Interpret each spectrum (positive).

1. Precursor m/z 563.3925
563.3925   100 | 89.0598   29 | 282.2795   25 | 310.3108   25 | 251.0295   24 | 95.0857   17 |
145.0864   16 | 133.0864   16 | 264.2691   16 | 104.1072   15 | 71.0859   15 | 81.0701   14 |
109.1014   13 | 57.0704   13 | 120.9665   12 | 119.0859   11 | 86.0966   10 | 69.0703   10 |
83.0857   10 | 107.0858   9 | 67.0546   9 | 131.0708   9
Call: Fragments with one fitting formula: 145.0864 C7H13O3+, 133.0864 C6H13O3+, 131.0708 C6H11O3+, 119.0859 C9H11+, 109.1014 C8H13+, 107.0858 C8H11+, 104.1072 C5H14NO+, 95.0857 C7H11+, 89.0598 C4H9O2+, 86.0966 C5H12N+, 83.0857 C6H11+, 81.0701 C6H9+, 71.0859 C5H11+, 69.0703 C5H9+, 67.0546 C5H7+, 57.0704 C4H9+. Retention 335 s.

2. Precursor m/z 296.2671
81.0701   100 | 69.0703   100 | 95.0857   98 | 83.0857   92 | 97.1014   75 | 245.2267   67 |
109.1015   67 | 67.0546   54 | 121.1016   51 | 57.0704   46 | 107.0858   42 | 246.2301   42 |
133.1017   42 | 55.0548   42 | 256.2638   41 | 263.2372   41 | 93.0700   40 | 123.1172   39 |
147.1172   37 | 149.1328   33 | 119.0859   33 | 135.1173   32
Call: Fragments with one fitting formula: 95.0857 C7H11+, 93.0700 C7H9+, 83.0857 C6H11+, 81.0701 C6H9+, 69.0703 C5H9+, 67.0546 C5H7+, 57.0704 C4H9+, 55.0548 C4H7+. Retention 335 s.

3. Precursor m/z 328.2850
279.2322   100 = C18H31O2+ (CH7NO lost) | 81.0701   38 = C6H9+ | 95.0857   38 = C7H11+ | 69.0703   25 = C5H9+ | 109.1015   24 = C8H13+ | 121.1016   22 = C9H13+ |
280.2355   20 | 261.2215   19 = C18H29O+ (CH9NO2 lost) | 67.0546   19 = C5H7+ | 107.0858   19 = C8H11+ | 135.1173   18 = C10H15+ | 139.1123   17 = C9H15O+ |
153.1277   15 = C10H17O+ | 83.0857   14 = C6H11+ | 311.2583   13 = C19H35O3+ (NH3 lost) | 93.0700   13 = C7H9+ | 123.1172   13 = C9H15+ | 97.1014   11 = C7H13+ |
71.0859   9 = C5H11+ | 147.1173   9 = C11H15+ | 243.2109   9 = C18H27+ (CH11NO3 lost) | 149.1328   9 = C11H17+
Call: Tentatively the lipid FA 18:2;O methyl ester (C19H34O3, [M+NH4]+). (p = 0.58). Retention 338 s.

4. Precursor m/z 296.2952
95.0857   100 = C7H11+ | 81.0701   95 = C6H9+ | 296.2952   70 = C19H38NO+ (precursor) | 228.2325   65 = C14H30NO+ (C5H8 lost) | 109.1015   65 = C8H13+ | 279.2322   59 |
67.0547   50 = C5H7+ | 69.0703   45 = C5H9+ | 121.1016   38 = C9H13+ | 135.1174   35 = C10H15+ | 83.0857   34 = C6H11+ | 136.0625   33 |
256.2636   32 = C16H34NO+ (C3H4 lost) | 57.0704   30 = C4H9+ | 123.1172   30 = C9H15+ | 107.0857   27 = C8H11+ | 71.0859   24 = C5H11+ | 93.0701   22 = C7H9+ |
55.0548   21 = C4H7+ | 137.1332   20 = C10H17+ | 97.1013   20 = C7H13+ | 149.1328   20 = C11H17+
Call: Ion C19H38NO+, likely [M+H]+ of C19H37NO; structure open. (p = 0.75). Retention 345 s.

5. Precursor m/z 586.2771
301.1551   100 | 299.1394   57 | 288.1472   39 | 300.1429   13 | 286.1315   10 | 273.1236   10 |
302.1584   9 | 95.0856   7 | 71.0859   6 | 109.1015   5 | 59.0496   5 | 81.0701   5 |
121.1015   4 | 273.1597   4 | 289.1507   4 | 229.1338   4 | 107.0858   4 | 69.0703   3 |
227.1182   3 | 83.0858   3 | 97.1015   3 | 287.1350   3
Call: Tentative formulas, best first: C30H40N3O9+ (92% of fragment height). Fragments with one fitting formula: 109.1015 C8H13+, 95.0856 C7H11+, 71.0859 C5H11+. Retention 360 s.

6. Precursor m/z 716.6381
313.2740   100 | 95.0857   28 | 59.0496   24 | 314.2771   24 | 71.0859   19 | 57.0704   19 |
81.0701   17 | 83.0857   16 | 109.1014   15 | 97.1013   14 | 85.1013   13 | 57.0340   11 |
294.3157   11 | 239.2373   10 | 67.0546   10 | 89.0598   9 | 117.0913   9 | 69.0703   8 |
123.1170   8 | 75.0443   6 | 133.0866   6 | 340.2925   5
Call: Tentative formulas, best first: C42H86NO7+ (94% of fragment height). Under C42H86NO7+: fragments: 313.2740 C19H37O3+, 294.3157 C20H40N+, 239.2373 C16H31O+, 123.1170 C9H15+, 117.0913 C6H13O2+, 109.1014 C8H13+, 97.1013 C7H13+, 95.0857 C7H11+, 85.1013 C6H13+, 83.0857 C6H11+, 81.0701 C6H9+, 75.0443 C3H7O2+, 71.0859 C5H11+, 69.0703 C5H9+, 67.0546 C5H7+, 59.0496 C3H7O+, 57.0704 C4H9+, 57.0340 C3H5O+. Retention 373 s.

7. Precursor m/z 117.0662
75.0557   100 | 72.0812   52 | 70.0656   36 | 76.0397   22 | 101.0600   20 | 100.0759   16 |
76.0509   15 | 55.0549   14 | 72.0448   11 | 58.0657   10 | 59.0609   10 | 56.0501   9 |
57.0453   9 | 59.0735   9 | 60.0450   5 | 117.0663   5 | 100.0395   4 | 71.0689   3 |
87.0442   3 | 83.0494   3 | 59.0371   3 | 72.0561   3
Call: Ion C4H9N2O2+, likely [M+H]+ of C4H8N2O2; structure open. Retention 390 s.

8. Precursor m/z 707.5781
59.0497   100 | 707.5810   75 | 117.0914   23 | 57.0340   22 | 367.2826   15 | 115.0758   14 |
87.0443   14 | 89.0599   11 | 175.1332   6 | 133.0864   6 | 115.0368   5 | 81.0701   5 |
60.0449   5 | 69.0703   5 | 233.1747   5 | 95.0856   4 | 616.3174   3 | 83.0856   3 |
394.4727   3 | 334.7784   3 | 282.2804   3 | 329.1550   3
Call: Tentative formulas, best first: C38H79N2O9+ (87% of fragment height). Fragments with one fitting formula: 133.0864 C6H13O3+, 117.0914 C6H13O2+, 115.0758 C6H11O2+, 89.0599 C4H9O2+, 87.0443 C4H7O2+, 59.0497 C3H7O+, 57.0340 C3H5O+. Retention 415 s.

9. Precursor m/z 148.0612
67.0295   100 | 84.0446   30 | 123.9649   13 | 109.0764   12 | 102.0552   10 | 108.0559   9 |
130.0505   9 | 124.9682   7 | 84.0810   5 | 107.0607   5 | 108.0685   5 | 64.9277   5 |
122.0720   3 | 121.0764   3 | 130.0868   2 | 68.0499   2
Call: The ion is C5H10NO4+. Some main peaks are unassigned, so the spectrum may be mixed. Retention 418 s.

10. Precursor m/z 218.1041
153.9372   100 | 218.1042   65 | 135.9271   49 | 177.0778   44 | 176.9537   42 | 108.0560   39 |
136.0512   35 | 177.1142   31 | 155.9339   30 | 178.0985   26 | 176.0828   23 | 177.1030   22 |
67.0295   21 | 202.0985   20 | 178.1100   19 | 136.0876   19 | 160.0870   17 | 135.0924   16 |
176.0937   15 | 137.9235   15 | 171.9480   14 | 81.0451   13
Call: Neutral losses: C2H2O to 176.0937. Fragments with one fitting formula: 160.0870 C9H10N3+, 136.0876 C7H10N3+, 135.0924 C8H11N2+, 108.0560 C5H6N3+, 81.0451 C4H5N2+, 67.0295 C3H3N2+. Retention 435 s.

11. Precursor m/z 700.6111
313.2743   100 = C19H37O3+ | 59.0497   42 = C3H7O+ | 95.0857   20 = C7H11+ | 314.2777   19 | 57.0704   16 = C4H9+ | 57.0340   16 = C3H5O+ |
81.0702   15 = C6H9+ | 71.0859   14 = C5H11+ | 109.1016   13 = C8H13+ | 117.0914   12 = C6H13O2+ | 278.2847   11 = C19H36N+ | 83.0858   11 = C6H11+ |
239.2376   9 = C16H31O+ | 85.1014   8 = C6H13+ | 67.0547   7 = C5H7+ | 97.1015   7 = C7H13+ | 87.0443   7 = C4H7O2+ | 115.0758   7 = C6H11O2+ |
69.0703   6 = C5H9+ | 123.1173   6 = C9H15+ | 121.1017   5 = C9H13+ | 135.1174   5 = C10H15+
Call: Ion C41H82NO7+, likely [M+NH4]+ of C41H78O7; structure open. (p = 0.73). Retention 442 s.

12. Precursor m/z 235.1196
124.0875   100 = C6H10N3+ | 212.8978   82 | 189.8817   79 | 152.0822   60 = C7H10N3O+ (C4H5NO lost) | 193.1093   47 = C9H13N4O+ (C2H2O lost) | 194.0933   45 = C9H12N3O2+ (C2H3N lost) |
176.0826   44 = C9H10N3O+ (C2H5NO lost) | 235.1194   43 = C11H15N4O2+ (precursor) | 123.0794   43 = C6H9N3+• | 177.1030   43 = C10H13N2O+ (CH2N2O lost) | 136.0876   42 = C7H10N3+ (C4H5NO2 lost) | 107.0607   39 = C6H7N2+ |
148.0876   39 = C8H10N3+ (C3H5NO2 lost) | 178.0982   33 = C9H12N3O+ (C2H3NO lost) | 195.0886   30 = C8H11N4O2+ (C3H4 lost) | 177.0779   29 = C8H9N4O+ (C3H6O lost) | 175.0987   28 = C9H11N4+ (C2H4O2 lost) | 194.1298   25 |
194.1546   24 | 150.1029   23 = C8H12N3+ (C3H3NO2 lost) | 109.0764   23 = C6H9N2+ | 125.0827   23 = C5H9N4+
Call: Ion formula probably C11H15N4O2+. (p = 0.50). Retention 454 s.

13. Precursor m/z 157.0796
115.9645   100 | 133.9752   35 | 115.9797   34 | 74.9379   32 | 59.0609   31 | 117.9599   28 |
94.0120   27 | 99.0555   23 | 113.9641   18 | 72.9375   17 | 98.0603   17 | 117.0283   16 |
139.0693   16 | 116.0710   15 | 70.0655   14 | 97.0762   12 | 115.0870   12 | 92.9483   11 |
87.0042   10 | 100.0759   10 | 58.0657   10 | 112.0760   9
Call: Neutral losses: H2O to 139.0693. Fragments with one fitting formula: 97.0762 C5H9N2+, 70.0655 C4H8N+, 59.0609 C2H7N2+, 58.0657 C3H8N+. Retention 463 s.

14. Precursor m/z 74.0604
74.0604   100 = C3H8NO+ (precursor) | 56.0501   67 = C3H6N+ (H2O lost) | 57.0341   28 = C3H5O+ (NH3 lost) | 57.0704   4 | 57.0453   4 | 55.0548   3 |
58.0293   2
Call: Ion C3H8NO+, likely [M+H]+ of C3H7NO; structure open. (p = 0.94). Retention 476 s.
Chance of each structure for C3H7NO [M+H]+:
Aminoacetone, CC(=O)CN: 0.42
Acetone oxime, CC(C)=NO: 0.06
N-Methylacetamide, CNC(C)=O: 0.03
3-Aminopropanal, NCCC=O: 0.03
none of these: 0.46

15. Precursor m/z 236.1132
159.0655   100 = C7H11O4+ (C2H7NO2 lost) | 172.9528   11 | 57.0340   11 = C3H5O+ | 160.0688   8 | 172.9780   5 | 90.9768   5 |
117.0551   4 = C5H9O3+ | 154.9420   4 | 195.9692   4 | 190.9635   4 | 213.9416   3 | 61.0289   2
Call: [M+NH4]+ of C9H14O6; a weak lead is triacetin, CC(=O)OCC(COC(C)=O)OC(C)=O or something close to it. (p = 0.70). Retention 537 s.
Chance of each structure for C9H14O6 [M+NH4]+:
triacetin, CC(=O)OCC(COC(C)=O)OC(C)=O: 0.44
none of these: 0.56

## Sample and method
Species: Mus musculus
Mass spectrometer: Q-Exactive
Material: feces
Study: assorted dataset
Repository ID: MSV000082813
